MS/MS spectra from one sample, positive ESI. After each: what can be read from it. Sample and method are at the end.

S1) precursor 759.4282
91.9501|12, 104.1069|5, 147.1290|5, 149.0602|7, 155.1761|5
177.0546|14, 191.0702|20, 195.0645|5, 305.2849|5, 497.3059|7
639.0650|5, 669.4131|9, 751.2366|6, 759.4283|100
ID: Composition C40H64NaO12+; not identified further. RT 59 s.

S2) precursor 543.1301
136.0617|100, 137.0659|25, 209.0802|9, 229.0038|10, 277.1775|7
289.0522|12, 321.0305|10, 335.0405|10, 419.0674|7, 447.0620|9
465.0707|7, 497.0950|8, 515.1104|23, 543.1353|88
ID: No annotation. RT 44 s.

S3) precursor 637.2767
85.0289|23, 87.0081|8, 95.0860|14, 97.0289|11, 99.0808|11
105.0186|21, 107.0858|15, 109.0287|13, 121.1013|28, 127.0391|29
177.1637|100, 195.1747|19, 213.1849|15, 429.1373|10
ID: No confident match or formula. RT 69 s.

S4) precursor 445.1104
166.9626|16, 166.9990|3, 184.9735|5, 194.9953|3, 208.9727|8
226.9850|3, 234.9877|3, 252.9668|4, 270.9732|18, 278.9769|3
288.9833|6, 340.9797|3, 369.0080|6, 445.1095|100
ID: Composition C17H26KO11+; not identified further. Another ion of the same compound would help confirm this. RT 70 s.

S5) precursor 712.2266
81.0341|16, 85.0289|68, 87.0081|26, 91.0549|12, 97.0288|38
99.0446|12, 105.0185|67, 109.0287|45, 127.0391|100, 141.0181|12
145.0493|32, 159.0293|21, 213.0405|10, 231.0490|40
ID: Ion C28H42NO20+, likely [M+NH4]+ of C28H38O20; structure open. Confidence 0.88. RT 71 s.
Peak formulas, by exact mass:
213.0405 = C9H9O6+
159.0293 = C6H7O5+
145.0493 = C6H9O4+
141.0181 = C6H5O4+
127.0391 = C6H7O3+
109.0287 = C6H5O2+
105.0185 = C3H5O4+
99.0446 = C5H7O2+
97.0288 = C5H5O2+
91.0549 = C7H7+
87.0081 = C3H3O3+
85.0289 = C4H5O2+
81.0341 = C5H5O+

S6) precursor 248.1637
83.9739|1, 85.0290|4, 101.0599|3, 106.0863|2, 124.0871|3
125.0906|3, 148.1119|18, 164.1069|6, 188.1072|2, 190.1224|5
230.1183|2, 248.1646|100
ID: Ion formula probably C15H22NO2+. Confidence 0.66. RT 40 s.
Peak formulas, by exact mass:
248.1646 = C15H22NO2+ precursor
190.1224 = C12H16NO+ (C3H6O lost)
188.1072 = C12H14NO+ (C3H8O lost)
164.1069 = C10H14NO+ (C5H8O lost)
148.1119 = C10H14N+
106.0863 = C4H12NO2+
101.0599 = C5H9O2+
85.0290 = C4H5O2+

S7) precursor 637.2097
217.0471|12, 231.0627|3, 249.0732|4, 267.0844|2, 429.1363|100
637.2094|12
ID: No annotation. RT 46 s.

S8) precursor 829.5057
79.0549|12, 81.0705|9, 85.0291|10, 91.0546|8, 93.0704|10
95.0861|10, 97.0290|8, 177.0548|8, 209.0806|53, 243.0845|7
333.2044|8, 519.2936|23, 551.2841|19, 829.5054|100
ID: No annotation. RT 60 s.

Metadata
Organism or sample type: Stachytarpheta cayennensis
Acquired on: Q Exactive
Sample: material: plant; latitude and longitude as deposited: 21.63 N, 158.04 W; extract: methanol-water (4:1); method: C18 reverse phase, positive mode, Q Exactive
Project: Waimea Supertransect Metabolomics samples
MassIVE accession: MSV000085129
